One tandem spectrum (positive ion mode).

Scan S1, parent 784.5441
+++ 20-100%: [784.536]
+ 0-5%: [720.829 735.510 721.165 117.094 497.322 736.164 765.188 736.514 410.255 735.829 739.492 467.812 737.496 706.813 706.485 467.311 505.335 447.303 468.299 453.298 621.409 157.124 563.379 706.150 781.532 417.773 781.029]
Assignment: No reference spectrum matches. No confident formula. Neutral losses: C2H7N to 739.492. By mass alone: 157.124 C9H17O2+. Eluted at 11.4 min.

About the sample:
Source: Mus musculus
Acquired on: impact
Study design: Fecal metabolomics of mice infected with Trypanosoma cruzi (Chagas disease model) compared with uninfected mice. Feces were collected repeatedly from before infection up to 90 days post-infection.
Run details: latitude and longitude as deposited: 32.84 N, 117.26 W; extract: 50% methanol; material: feces; method: LC-MS C18 positive ESI, maXis Impact; health: healthy; infection phase: post; time: day 3 post-infection; treatment: uninfected control
Repository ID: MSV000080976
